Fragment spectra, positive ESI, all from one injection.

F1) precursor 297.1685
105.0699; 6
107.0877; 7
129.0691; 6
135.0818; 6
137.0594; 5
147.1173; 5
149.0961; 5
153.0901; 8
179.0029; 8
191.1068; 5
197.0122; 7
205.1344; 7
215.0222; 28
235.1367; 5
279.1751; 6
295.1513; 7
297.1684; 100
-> Low-mass fragments fit 147.1173 C11H15+, 105.0699 C8H9+. No formula scored well. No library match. RT = 2.9 min

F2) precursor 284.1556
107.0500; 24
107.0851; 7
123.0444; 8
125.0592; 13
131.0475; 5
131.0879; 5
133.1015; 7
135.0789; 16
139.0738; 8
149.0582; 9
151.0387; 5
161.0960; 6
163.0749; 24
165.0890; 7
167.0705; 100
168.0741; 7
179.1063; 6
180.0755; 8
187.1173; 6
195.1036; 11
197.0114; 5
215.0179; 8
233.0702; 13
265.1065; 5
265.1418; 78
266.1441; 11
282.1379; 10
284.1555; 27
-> No formula scored well. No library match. RT = 2.8 min

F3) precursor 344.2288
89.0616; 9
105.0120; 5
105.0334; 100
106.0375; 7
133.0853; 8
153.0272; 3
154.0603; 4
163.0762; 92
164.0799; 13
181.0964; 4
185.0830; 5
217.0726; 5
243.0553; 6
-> Likely heptaethylene glycol, OCCOCCOCCOCCOCCOCCOCCO (C14H30O8, [M+NH4]+). Class: Organooxygen compounds. A better scan would help confirm this. RT = 2.7 min.
Annotated peaks: m/z 105.0334 C7H5O+; m/z 133.0853 C6H13O3+; m/z 163.0762 C10H11O2+
Ranked candidates for C14H30O8 [M+NH4]+: heptaethylene glycol, OCCOCCOCCOCCOCCOCCOCCO 0.79; other 0.21

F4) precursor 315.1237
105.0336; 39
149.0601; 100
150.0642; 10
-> Tentatively Diethylene glycol dibenzoate, O=C(OCCOCCOC(=O)c1ccccc1)c1ccccc1 (C18H18O5, [M+H]+). RT = 2.7 min.
Annotated peaks: m/z 105.0336 C7H5O+; m/z 149.0601 C9H9O2+
Ranked candidates for C18H18O5 [M+H]+: Diethylene glycol dibenzoate, O=C(OCCOCCOC(=O)c1ccccc1)c1ccccc1 0.56; other 0.44

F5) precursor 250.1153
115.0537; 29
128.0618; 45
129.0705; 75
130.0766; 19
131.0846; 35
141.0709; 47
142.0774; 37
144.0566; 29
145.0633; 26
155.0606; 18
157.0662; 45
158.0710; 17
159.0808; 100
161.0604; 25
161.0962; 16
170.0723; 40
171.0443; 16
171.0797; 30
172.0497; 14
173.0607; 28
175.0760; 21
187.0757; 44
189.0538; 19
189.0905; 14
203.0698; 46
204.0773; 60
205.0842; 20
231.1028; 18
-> Ion formula probably C14H17O4+. What was isolated is the M+1 isotope of that ion. RT = 3.3 min

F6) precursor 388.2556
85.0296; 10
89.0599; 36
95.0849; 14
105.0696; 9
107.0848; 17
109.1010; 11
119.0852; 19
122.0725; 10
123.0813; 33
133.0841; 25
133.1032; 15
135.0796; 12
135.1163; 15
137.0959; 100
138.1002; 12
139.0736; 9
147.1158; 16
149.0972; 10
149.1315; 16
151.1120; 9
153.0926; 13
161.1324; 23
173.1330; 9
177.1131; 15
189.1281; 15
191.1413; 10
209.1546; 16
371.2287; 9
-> Likely Octaethylene glycol, OCCOCCOCCOCCOCCOCCOCCOCCO (C16H34O9, [M+NH4]+). Class: Organooxygen compounds. A better scan would help confirm this. RT = 2.9 min.
Annotated peaks: m/z 85.0296 C4H5O2+; m/z 89.0599 C4H9O2+; m/z 95.0849 C7H11+; m/z 105.0696 C8H9+; m/z 107.0848 C8H11+; m/z 109.1010 C8H13+; m/z 119.0852 C9H11+; m/z 123.0813 C8H11O+; m/z 135.0796 C9H11O+; m/z 135.1163 C10H15+; m/z 137.0959 C9H13O+; m/z 149.0972 C10H13O+; m/z 151.1120 C10H15O+; m/z 161.1324 C12H17+; m/z 173.1330 C13H17+; m/z 177.1131 C8H17O4+; m/z 189.1281 C13H17O+; m/z 209.1546 C13H21O2+; m/z 371.2287 C16H35O9+
Ranked candidates for C16H34O9 [M+NH4]+: Octaethylene glycol, OCCOCCOCCOCCOCCOCCOCCOCCO 0.82; other 0.18

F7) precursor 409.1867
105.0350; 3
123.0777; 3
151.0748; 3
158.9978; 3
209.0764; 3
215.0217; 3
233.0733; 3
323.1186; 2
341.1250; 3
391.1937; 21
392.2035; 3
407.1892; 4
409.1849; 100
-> Ion formula probably C19H30NaO8+. A better scan would help confirm this. RT = 2.7 min

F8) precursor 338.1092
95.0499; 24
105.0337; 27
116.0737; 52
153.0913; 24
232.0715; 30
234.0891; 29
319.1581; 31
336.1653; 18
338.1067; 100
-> Ion formula probably C18H18NaO5+. What was isolated is the M+1 isotope of that ion. RT = 3.2 min

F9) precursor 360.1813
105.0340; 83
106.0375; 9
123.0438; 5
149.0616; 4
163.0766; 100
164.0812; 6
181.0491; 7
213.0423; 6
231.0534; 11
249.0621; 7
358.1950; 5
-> Tentatively Di(propylene glycol) dibenzoate, CC(COCC(C)OC(=O)c1ccccc1)OC(=O)c1ccccc1 (C20H22O5, [M+NH4]+). Class: Benzene and substituted derivatives. RT = 3.0 min.
Annotated peaks: m/z 105.0340 C7H5O+; m/z 123.0438 C7H7O2+; m/z 163.0766 C10H11O2+; m/z 181.0491 C9H9O4+; m/z 231.0534 C12H9NO4+•
Ranked candidates for C20H22O5 [M+NH4]+: Di(propylene glycol) dibenzoate, CC(COCC(C)OC(=O)c1ccccc1)OC(=O)c1ccccc1 0.62; 2-(2-benzoyloxypropoxy)propyl benzoate, CC(COC(=O)c1ccccc1)OCC(C)OC(=O)c1ccccc1 0.14; 2-(1-benzoyloxypropan-2-yloxy)propyl benzoate, CC(COC(=O)c1ccccc1)OC(C)COC(=O)c1ccccc1 0.06; 3-(3-benzoyloxypropoxy)propyl benzoate, O=C(OCCCOCCCOC(=O)c1ccccc1)c1ccccc1 0.04; other 0.14

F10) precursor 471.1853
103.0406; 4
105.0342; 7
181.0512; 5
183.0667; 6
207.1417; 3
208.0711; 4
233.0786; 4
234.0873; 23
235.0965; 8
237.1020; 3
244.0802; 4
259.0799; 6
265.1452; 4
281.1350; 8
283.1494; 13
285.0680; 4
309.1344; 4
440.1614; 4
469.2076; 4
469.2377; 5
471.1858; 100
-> C20H32NaO11+; most likely C20H32O11 as [M+Na]+. No structure assigned. RT = 2.8 min.
Annotated peaks: m/z 105.0342 C7H5O+; m/z 181.0512 C9H9O4+; m/z 183.0667 C9H11O4+; m/z 233.0786 C11H14NaO4+; m/z 234.0873 C11H15NaO4+•; m/z 235.0965 C13H15O4+; m/z 265.1452 C15H21O4+; m/z 281.1350 C13H22NaO5+; m/z 309.1344 C16H21O6+; m/z 471.1858 C20H32NaO11+ (precursor)
Ranked candidates for C20H32O11 [M+Na]+: COc1cc(OC(CO)COC2OC(CO)C(O)C(O)C2O)c(OC)cc1CCCO 0.19; COc1cc(CCCO)cc(OC)c1OC(CO)COC1OC(CO)C(O)C(O)C1O (in silico) 0.11; other 0.70

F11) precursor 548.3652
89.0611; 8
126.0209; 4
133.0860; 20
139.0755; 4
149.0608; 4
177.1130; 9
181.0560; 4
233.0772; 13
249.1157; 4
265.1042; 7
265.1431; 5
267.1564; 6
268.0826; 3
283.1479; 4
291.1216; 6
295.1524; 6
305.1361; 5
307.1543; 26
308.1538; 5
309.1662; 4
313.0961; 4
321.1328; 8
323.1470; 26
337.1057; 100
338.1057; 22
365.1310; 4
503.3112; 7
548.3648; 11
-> Ion formula C24H54NO12+; adduct and structure open. A better scan would help confirm this. Some main peaks are unassigned, so the spectrum may be mixed. RT = 3.2 min

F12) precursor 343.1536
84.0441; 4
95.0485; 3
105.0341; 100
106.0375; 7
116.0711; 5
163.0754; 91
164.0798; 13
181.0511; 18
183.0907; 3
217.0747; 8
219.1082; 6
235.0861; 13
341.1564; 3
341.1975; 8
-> Likely Di(propylene glycol) dibenzoate, CC(COCC(C)OC(=O)c1ccccc1)OC(=O)c1ccccc1 or a close isomer (C20H22O5, [M+H]+). A better scan would help confirm this. RT = 3.1 min.
Annotated peaks: m/z 105.0341 C7H5O+; m/z 163.0754 C10H11O2+; m/z 181.0511 C9H9O4+
Ranked candidates for C20H22O5 [M+H]+: Di(propylene glycol) dibenzoate, CC(COCC(C)OC(=O)c1ccccc1)OC(=O)c1ccccc1 0.42; 3-(3-benzoyloxypropoxy)propyl benzoate, O=C(OCCCOCCCOC(=O)c1ccccc1)c1ccccc1 0.09; 2-(2-benzoyloxypropoxy)propyl benzoate, CC(COC(=O)c1ccccc1)OCC(C)OC(=O)c1ccccc1 0.08; 3-(2-benzoyloxypropoxy)propyl benzoate, CC(COCCCOC(=O)c1ccccc1)OC(=O)c1ccccc1 0.04; other 0.37

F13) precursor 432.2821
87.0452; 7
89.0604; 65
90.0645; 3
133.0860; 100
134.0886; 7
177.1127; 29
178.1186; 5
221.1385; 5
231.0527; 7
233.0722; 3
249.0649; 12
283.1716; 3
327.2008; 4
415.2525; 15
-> Likely Nonaethylene glycol, OCCOCCOCCOCCOCCOCCOCCOCCOCCO (C18H38O10, [M+NH4]+). Class: Organooxygen compounds. RT = 3.0 min.
Annotated peaks: m/z 87.0452 C4H7O2+; m/z 89.0604 C4H9O2+; m/z 133.0860 C6H13O3+; m/z 177.1127 C8H17O4+; m/z 221.1385 C10H21O5+; m/z 415.2525 C18H39O10+
Ranked candidates for C18H38O10 [M+NH4]+: Nonaethylene glycol, OCCOCCOCCOCCOCCOCCOCCOCCOCCO 0.85; other 0.15

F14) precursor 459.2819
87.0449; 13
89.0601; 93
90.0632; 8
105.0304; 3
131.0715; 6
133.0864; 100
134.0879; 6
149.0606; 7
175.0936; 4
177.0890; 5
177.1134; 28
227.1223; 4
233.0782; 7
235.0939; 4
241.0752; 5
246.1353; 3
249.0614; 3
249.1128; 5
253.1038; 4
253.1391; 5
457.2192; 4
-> Likely decaethylene glycol, OCCOCCOCCOCCOCCOCCOCCOCCOCCOCCO (C20H42O11, [M+H]+). Class: Organooxygen compounds. RT = 3.1 min.
Annotated peaks: m/z 87.0449 C4H7O2+; m/z 89.0601 C4H9O2+; m/z 131.0715 C6H11O3+; m/z 133.0864 C6H13O3+; m/z 149.0606 C9H9O2+; m/z 177.1134 C8H17O4+; m/z 249.1128 C14H17O4+
Ranked candidates for C20H42O11 [M+H]+: decaethylene glycol, OCCOCCOCCOCCOCCOCCOCCOCCOCCOCCO 0.88; other 0.12

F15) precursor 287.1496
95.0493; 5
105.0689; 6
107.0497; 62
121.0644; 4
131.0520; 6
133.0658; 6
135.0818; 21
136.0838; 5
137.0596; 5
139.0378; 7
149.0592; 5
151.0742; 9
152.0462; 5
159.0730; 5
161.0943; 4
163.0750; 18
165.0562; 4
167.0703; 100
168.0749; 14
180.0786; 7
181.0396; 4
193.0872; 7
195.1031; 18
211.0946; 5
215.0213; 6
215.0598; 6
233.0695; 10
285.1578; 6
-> Ion formula probably C14H23O6+. RT = 2.8 min.
Annotated peaks: m/z 95.0493 C6H7O+; m/z 105.0689 C8H9+; m/z 107.0497 C7H7O+; m/z 121.0644 C8H9O+; m/z 133.0658 C9H9O+; m/z 135.0818 C9H11O+; m/z 137.0596 C8H9O2+; m/z 149.0592 C9H9O2+; m/z 167.0703 C9H11O3+; m/z 193.0872 C11H13O3+; m/z 195.1031 C11H15O3+
Ranked candidates for C14H22O6 [M+H]+: COc1cc(CCCO)cc(OC)c1OC(CO)CO 0.15; COc1cc(CCCOC(CO)CO)cc(OC)c1O (in silico) 0.04; other 0.81

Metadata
Sample origin: Homo sapiens
MS platform: maXis
Study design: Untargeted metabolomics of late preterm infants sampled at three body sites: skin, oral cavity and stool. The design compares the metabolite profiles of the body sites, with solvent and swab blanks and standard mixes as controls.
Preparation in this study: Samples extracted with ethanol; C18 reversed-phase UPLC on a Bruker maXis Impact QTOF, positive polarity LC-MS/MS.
Material: feces
Clinical group: healthy late preterm infant
Method: C18 RP-UPLC maXis Impact positive mode
